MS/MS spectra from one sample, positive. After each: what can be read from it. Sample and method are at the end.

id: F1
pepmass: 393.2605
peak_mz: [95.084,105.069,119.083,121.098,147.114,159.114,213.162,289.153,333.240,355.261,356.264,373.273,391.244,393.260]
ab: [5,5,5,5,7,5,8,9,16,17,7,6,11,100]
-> Ion formula probably C23H37O5+. This scan alone may not settle the call. Elutes at 268 s.

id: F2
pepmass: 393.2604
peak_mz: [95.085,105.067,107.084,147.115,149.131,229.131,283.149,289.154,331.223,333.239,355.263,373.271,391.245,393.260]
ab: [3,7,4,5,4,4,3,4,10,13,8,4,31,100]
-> Ion formula probably C23H37O5+. This scan alone may not settle the call. Elutes at 272 s.

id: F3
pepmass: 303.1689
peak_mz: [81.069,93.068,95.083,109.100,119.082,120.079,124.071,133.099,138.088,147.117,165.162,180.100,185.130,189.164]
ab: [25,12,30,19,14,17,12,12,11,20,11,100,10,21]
ion: ["C6H9+","C7H9+",null,"C8H13+",null,null,null,"C10H13+",null,null,null,"C10H14NO2+","C14H17+",null]
-> Likely formula C17H22N2O3 ([M+H]+, ion C17H23N2O3+). This scan alone may not settle the call. (p = 0.77). Elutes at 276 s.
Possible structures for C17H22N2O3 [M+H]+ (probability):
CCC1=C(C)C(=O)NC1=Cc1[nH]c(C)c(CCC(=O)O)c1C: 0.26
none of these: 0.74

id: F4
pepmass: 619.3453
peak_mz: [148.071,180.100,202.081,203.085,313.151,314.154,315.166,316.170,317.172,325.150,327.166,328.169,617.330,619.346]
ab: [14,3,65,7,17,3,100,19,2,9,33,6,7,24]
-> [M+Na]+ of C33H48N4O6, probably Stercobilinogen, CCC1C(=O)NC(Cc2[nH]c(Cc3[nH]c(CC4NC(=O)C(C)C4CC)c(C)c3CCC(=O)O)c(CCC(=O)O)c2C)C1C. (p = 0.76). Elutes at 278 s.
Possible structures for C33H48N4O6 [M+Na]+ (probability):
Stercobilinogen, CCC1C(=O)NC(Cc2[nH]c(Cc3[nH]c(CC4NC(=O)C(C)C4CC)c(C)c3CCC(=O)O)c(CCC(=O)O)c2C)C1C: 0.76
none of these: 0.24

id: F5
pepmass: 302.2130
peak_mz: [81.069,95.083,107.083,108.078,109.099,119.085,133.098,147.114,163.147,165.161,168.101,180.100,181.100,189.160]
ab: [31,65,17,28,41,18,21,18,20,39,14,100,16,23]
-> Ion formula probably C16H32NO2S+. This scan alone may not settle the call. Some main peaks are unassigned, so the spectrum may be mixed. Elutes at 278 s.

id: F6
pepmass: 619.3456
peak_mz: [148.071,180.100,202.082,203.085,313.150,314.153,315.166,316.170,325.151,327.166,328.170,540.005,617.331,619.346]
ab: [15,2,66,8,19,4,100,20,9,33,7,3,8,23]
ion: [null,null,"C10H13NNaO2+",null,null,null,null,null,null,null,null,null,null,"precursor"]
-> [M+Na]+ of C33H48N4O6, probably Stercobilinogen, CCC1C(=O)NC(Cc2[nH]c(Cc3[nH]c(CC4NC(=O)C(C)C4CC)c(C)c3CCC(=O)O)c(CCC(=O)O)c2C)C1C. (p = 0.75). Elutes at 279 s.
Possible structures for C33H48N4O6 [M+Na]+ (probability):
Stercobilinogen, CCC1C(=O)NC(Cc2[nH]c(Cc3[nH]c(CC4NC(=O)C(C)C4CC)c(C)c3CCC(=O)O)c(CCC(=O)O)c2C)C1C: 0.75
none of these: 0.25

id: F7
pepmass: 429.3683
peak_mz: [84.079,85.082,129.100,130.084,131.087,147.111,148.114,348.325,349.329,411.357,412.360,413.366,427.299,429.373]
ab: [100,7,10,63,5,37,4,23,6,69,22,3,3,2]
ion: ["C5H10N+",null,"C6H13N2O+","C6H12NO2+",null,"C6H15N2O2+",null,"C23H42NO+ (CH7NO3 lost)",null,null,null,null,null,null]
-> [M+H]+ of C24H48N2O4; a weak lead is 6-amino-2-(12-hydroxyoctadecanoylamino)hexanoic acid, CCCCCCC(O)CCCCCCCCCCC(=O)NC(CCCCN)C(=O)O or something close to it. Likely class: Carboxylic acids and derivatives. (p = 0.52). Elutes at 286 s.
Possible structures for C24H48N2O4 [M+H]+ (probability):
6-amino-2-(12-hydroxyoctadecanoylamino)hexanoic acid, CCCCCCC(O)CCCCCCCCCCC(=O)NC(CCCCN)C(=O)O: 0.26
CCCCCCC(O)CCCCCCCCCCC(=O)NCCCCC(N)C(=O)O (in silico): 0.03
none of these: 0.71

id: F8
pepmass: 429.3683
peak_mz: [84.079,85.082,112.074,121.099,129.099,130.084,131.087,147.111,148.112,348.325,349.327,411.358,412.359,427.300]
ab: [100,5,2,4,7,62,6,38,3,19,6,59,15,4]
ion: ["C5H10N+",null,null,null,null,"C6H12NO2+",null,"C6H15N2O2+",null,null,null,null,null,null]
-> [M+H]+ of C24H48N2O4; a weak lead is 6-amino-2-(12-hydroxyoctadecanoylamino)hexanoic acid, CCCCCCC(O)CCCCCCCCCCC(=O)NC(CCCCN)C(=O)O or something close to it. Likely class: Carboxylic acids and derivatives. (p = 0.52). Elutes at 287 s.
Possible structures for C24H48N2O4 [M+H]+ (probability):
6-amino-2-(12-hydroxyoctadecanoylamino)hexanoic acid, CCCCCCC(O)CCCCCCCCCCC(=O)NC(CCCCN)C(=O)O: 0.26
CCCCCCC(O)CCCCCCCCCCC(=O)NCCCCC(N)C(=O)O (in silico): 0.03
none of these: 0.71

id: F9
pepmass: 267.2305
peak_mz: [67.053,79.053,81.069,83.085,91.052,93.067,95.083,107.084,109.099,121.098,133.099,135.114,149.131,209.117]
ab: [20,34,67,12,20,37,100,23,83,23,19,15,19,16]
ion: ["C5H7+","C6H7+","C6H9+","C6H11+",null,null,null,"C8H11+","C8H13+",null,"C10H13+",null,"C11H17+",null]
-> Composition C17H31O2+; not identified further. (p = 0.99). Elutes at 297 s.

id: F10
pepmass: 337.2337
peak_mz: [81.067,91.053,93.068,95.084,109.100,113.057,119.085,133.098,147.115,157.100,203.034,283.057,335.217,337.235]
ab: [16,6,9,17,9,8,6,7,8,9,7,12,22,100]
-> Ion formula probably C20H33O4+. Elutes at 298 s.

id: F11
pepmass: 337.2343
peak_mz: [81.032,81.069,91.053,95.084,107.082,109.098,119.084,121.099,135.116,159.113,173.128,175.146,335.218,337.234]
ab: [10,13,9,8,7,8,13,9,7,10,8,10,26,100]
ion: ["C5H5O+","C6H9+","C7H7+","C7H11+",null,null,"C9H11+","C9H13+","C10H15+",null,null,"C13H19+",null,"precursor"]
-> Ion formula probably C20H33O4+. (p = 0.80). Elutes at 300 s.

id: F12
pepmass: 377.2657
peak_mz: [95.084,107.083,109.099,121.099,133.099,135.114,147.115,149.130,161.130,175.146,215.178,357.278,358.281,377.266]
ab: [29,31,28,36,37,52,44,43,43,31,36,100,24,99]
ion: ["C7H11+","C8H11+","C8H13+","C9H13+","C10H13+",null,"C11H15+","C11H17+","C12H17+","C13H19+","C16H23+",null,null,"precursor"]
-> Ion formula probably C23H37O4+. (p = 0.79). Elutes at 308 s.

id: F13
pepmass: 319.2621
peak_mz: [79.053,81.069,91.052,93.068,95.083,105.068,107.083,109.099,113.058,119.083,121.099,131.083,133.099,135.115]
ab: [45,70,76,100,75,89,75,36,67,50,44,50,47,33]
ion: ["C6H7+","C6H9+","C7H7+","C7H9+",null,"C8H9+",null,"C8H13+","C6H9O2+",null,null,"C10H11+","C10H13+","C10H15+"]
-> A weak lead: FA 21:4, C21H34O2, [M+H]+. (p = 0.53). Elutes at 308 s.

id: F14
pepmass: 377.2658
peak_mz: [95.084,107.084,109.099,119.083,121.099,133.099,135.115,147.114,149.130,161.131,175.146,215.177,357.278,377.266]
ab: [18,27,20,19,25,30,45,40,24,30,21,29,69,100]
ion: ["C7H11+","C8H11+","C8H13+","C9H11+",null,"C10H13+","C10H15+","C11H15+","C11H17+","C12H17+","C13H19+","C16H23+",null,"precursor"]
-> Ion formula probably C23H37O4+. (p = 0.79). Elutes at 309 s.

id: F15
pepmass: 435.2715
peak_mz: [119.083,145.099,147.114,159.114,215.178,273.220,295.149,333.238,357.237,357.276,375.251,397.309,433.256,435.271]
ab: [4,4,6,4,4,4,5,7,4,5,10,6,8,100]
ion: [null,"C11H13+","C11H15+",null,"C16H23+",null,"C16H23O5+","C21H33O3+","C23H33O3+ (C2H6O3 lost)","C24H37O2+ (CH2O4 lost)","C23H35O4+ (C2H4O2 lost)",null,null,"precursor"]
-> Ion formula probably C25H39O6+. This scan alone may not settle the call. (p = 0.79). Elutes at 311 s.

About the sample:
Organism or sample type: Homo sapiens
Acquired on: maXis
Preparation in this study: Fecal reference materials analysed by LC-QTOF (maXis) in positive polarity; blanks and pooled QC mix injected between sample batches.
This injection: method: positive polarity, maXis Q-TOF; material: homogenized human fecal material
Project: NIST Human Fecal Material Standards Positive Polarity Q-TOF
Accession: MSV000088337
